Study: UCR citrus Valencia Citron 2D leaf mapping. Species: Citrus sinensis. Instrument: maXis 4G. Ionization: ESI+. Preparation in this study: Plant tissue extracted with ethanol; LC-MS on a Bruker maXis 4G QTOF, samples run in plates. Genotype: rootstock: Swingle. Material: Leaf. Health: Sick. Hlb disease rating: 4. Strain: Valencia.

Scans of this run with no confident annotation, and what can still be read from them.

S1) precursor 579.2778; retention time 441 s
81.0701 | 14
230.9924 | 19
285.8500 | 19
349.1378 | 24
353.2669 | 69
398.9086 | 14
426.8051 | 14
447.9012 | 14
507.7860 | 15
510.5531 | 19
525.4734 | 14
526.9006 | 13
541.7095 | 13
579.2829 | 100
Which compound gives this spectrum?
Tentative composition C25H48NaO11S+. This ion alone may not settle the call. Some main peaks are unassigned, so the spectrum may be mixed.

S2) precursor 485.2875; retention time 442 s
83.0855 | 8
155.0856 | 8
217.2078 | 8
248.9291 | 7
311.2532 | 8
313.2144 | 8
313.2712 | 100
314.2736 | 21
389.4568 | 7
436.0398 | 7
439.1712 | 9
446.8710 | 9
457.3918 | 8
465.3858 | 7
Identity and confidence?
Fragment formulas: 313.2712 C19H37O3+, 155.0856 C12H11+. Probably LPG 16:0, C22H45O9P, as [M+H]+.

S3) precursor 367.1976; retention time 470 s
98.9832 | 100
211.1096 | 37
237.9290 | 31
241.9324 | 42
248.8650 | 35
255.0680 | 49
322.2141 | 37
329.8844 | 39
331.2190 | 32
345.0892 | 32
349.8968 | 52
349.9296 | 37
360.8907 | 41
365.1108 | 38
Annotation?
Precursor loses HCl to 331.2190.

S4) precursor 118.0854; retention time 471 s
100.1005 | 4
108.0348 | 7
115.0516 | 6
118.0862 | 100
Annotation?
Tentative composition C5H12NO2+.

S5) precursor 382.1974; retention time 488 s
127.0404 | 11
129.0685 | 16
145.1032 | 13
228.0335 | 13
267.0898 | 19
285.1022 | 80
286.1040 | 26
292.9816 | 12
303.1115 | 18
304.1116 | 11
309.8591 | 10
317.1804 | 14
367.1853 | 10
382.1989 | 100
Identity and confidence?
No confident match or formula.

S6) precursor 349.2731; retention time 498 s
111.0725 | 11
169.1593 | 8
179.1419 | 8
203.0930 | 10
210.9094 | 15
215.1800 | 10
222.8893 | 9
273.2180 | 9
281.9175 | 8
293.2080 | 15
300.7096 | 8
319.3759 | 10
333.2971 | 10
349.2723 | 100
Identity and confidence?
Tentative composition C22H37O3+. A better scan would help confirm this.

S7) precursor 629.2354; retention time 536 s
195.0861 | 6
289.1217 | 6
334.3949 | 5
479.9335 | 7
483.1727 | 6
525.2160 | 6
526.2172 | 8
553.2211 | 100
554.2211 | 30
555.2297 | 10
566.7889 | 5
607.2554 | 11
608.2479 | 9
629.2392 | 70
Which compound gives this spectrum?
Tentative composition C35H34N4NaO6+. This ion alone may not settle the call.

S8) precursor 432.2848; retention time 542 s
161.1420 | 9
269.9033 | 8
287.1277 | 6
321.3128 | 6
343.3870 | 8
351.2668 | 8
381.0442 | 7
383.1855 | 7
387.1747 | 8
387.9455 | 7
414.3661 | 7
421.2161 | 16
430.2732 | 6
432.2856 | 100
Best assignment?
Composition C27H39NNaO2+; not identified further. This ion alone may not settle the call.

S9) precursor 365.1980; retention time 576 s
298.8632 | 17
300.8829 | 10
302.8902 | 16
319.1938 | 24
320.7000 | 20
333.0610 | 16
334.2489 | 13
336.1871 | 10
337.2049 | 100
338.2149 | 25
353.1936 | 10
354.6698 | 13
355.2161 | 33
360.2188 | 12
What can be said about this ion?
Precursor loses CO to 337.2049, CH2O2 to 319.1938.

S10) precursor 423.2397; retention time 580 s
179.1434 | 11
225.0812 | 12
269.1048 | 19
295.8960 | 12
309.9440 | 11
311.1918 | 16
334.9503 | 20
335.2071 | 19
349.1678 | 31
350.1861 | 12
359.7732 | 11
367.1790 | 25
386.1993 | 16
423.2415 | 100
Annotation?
Precursor loses C4H8 to 367.1790.

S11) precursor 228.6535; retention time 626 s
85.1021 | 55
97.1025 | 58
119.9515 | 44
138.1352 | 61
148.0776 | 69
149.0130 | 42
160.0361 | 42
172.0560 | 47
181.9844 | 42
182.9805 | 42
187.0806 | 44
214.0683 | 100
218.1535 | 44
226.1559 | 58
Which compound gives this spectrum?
Unassigned.

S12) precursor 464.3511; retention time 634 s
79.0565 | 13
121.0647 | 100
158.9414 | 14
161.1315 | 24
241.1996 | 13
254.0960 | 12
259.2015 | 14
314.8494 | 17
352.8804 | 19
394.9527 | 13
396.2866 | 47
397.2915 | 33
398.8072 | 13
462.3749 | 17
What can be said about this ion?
Precursor loses C5H8 to 396.2866.

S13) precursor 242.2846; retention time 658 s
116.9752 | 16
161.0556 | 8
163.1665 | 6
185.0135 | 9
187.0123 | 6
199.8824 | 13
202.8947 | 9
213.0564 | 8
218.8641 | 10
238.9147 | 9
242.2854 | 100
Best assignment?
Tentative composition C16H36N+.

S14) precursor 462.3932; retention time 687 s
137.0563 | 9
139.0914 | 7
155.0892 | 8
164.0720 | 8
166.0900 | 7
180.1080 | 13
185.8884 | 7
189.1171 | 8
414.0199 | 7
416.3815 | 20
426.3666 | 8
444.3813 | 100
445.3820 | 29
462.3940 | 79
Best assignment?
Tentative composition C29H52NO3+.

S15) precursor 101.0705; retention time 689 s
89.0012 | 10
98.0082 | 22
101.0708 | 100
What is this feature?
Tentative composition C4H9N2O+. A better scan would help confirm this.

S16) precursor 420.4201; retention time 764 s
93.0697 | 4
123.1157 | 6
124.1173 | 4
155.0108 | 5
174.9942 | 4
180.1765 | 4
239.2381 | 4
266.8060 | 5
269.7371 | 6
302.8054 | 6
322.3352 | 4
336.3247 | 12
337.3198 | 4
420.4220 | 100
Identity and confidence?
Low-mass fragments fit 93.0697 C7H9+.
